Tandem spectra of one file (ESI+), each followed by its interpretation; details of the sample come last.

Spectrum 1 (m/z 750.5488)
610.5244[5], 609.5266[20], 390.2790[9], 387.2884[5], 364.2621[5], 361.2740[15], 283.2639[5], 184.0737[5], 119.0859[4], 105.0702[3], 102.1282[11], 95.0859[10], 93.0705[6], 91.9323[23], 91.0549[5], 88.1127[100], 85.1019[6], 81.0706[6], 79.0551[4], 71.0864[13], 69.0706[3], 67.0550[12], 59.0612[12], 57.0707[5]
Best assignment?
Tentative composition C43H77NO7P+. A better scan would help confirm this. RT = 12.7 min.
Peaks: m/z 57.0707 C4H9+; m/z 67.0550 C5H7+; m/z 71.0864 C5H11+; m/z 79.0551 C6H7+; m/z 81.0706 C6H9+; m/z 85.1019 C6H13+; m/z 88.1127 C5H14N+; m/z 91.0549 C7H7+; m/z 93.0705 C7H9+; m/z 95.0859 C7H11+; m/z 102.1282 C6H16N+; m/z 184.0737 C5H15NO4P+; m/z 283.2639 C18H35O2+; m/z 361.2740 C23H37O3+; m/z 364.2621 C18H39NO4P+; m/z 387.2884 C25H39O3+; m/z 609.5266 C41H69O3+; m/z 610.5244 C40H68NO3+

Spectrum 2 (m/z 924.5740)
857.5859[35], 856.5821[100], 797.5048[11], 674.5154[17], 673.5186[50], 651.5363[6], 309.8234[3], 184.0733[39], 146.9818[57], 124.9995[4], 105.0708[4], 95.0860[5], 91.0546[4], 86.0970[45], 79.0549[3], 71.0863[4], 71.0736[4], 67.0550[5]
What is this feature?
Small ions: 95.0860 C7H11+, 86.0970 C5H12N+. RT = 12.8 min

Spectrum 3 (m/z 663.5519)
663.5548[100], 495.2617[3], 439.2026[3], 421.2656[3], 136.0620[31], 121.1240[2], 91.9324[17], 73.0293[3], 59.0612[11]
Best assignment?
Small ions: 73.0293 C3H5O2+, 59.0612 C2H7N2+. RT = 12.8 min

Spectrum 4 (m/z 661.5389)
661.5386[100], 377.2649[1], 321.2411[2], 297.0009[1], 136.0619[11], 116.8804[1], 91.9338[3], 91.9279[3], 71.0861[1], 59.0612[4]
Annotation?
Tentative composition C39H74NaO6+. A better scan would help confirm this. RT = 12.8 min

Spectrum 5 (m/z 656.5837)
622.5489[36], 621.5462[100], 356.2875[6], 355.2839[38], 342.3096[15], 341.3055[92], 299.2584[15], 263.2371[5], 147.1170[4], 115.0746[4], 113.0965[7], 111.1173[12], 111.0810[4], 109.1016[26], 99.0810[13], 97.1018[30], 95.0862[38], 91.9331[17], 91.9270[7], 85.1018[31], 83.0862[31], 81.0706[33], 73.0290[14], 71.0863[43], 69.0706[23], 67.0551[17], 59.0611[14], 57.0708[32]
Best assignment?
Tentative composition C39H78NO6+. RT = 12.8 min.
Peaks: m/z 57.0708 C4H9+; m/z 67.0551 C5H7+; m/z 69.0706 C5H9+; m/z 71.0863 C5H11+; m/z 73.0290 C3H5O2+; m/z 81.0706 C6H9+; m/z 83.0862 C6H11+; m/z 85.1018 C6H13+; m/z 95.0862 C7H11+; m/z 97.1018 C7H13+; m/z 99.0810 C6H11O+; m/z 109.1016 C8H13+; m/z 111.0810 C7H11O+; m/z 111.1173 C8H15+; m/z 113.0965 C7H13O+; m/z 147.1170 C11H15+; m/z 263.2371 C18H31O+; m/z 299.2584 C18H35O3+; m/z 341.3055 C21H41O3+; m/z 355.2839 C21H39O4+; m/z 621.5462 C39H73O5+

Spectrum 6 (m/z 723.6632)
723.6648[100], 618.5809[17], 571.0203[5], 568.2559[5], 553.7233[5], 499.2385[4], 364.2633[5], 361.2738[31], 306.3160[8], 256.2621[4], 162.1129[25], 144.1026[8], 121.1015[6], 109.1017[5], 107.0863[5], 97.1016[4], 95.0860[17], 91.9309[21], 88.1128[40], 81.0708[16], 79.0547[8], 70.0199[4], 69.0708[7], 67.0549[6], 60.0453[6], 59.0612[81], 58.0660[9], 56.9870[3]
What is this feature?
Small ions: 121.1015 C9H13+, 109.1017 C8H13+, 107.0863 C8H11+, 95.0860 C7H11+, 88.1128 C5H14N+, 81.0708 C6H9+, 79.0547 C6H7+, 69.0708 C5H9+, 67.0549 C5H7+, 60.0453 C2H6NO+, 59.0612 C2H7N2+, 58.0660 C3H8N+. Tentative formulas, best first: C44H87N2O5+ (87% of fragment height). RT = 12.8 min

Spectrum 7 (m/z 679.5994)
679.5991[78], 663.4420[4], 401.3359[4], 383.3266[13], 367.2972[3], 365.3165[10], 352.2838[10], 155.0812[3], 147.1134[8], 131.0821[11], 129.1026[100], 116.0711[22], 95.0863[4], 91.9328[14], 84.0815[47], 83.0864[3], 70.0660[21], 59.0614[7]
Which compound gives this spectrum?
Tentative composition C41H79N2O5+. Class: Carboxylic acids and derivatives. A better scan would help confirm this. RT = 12.9 min.
Peaks: m/z 59.0614 C2H7N2+; m/z 70.0660 C4H8N+; m/z 84.0815 C5H10N+; m/z 116.0711 C5H10NO2+; m/z 129.1026 C6H13N2O+; m/z 131.0821 C5H11N2O2+; m/z 147.1134 C6H15N2O2+; m/z 352.2838 C21H38NO3+; m/z 365.3165 C22H41N2O2+; m/z 383.3266 C22H43N2O3+; m/z 679.5991 precursor
Structure candidates for C41H78N2O5 [M+H]+, most likely first: CCCCCCCCCC=CCCCCCCCC(=O)OC(CCCCCCCC)CCCCCCCC(=O)NC(CCCN)C(=O)O: 0.08; CCCCCCCCC=CCCCCCCCC(=O)OC(CCCCCCCCCCCCCCC)CC(=O)NC(CCCN)C(=O)O (in silico): 0.04; not listed: 0.88

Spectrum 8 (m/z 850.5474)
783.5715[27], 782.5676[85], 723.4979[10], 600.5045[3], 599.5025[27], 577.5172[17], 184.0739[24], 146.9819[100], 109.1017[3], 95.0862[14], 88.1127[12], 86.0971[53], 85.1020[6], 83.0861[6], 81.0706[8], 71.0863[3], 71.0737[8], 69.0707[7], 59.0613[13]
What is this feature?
Small ions: 95.0862 C7H11+, 88.1127 C5H14N+, 86.0971 C5H12N+, 85.1020 C6H13+, 83.0861 C6H11+, 81.0706 C6H9+, 69.0707 C5H9+, 59.0613 C2H7N2+. RT = 12.9 min

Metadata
Organism: Homo sapiens
Mass spectrometer: Q-Exactive
Study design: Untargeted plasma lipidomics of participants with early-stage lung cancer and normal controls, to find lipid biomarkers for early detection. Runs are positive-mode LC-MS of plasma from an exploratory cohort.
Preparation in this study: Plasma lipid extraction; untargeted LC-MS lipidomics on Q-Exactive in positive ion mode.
Method: positive mode LC-MS, Q-Exactive
Material: plasma
Clinical group: early-stage lung cancer
Dataset: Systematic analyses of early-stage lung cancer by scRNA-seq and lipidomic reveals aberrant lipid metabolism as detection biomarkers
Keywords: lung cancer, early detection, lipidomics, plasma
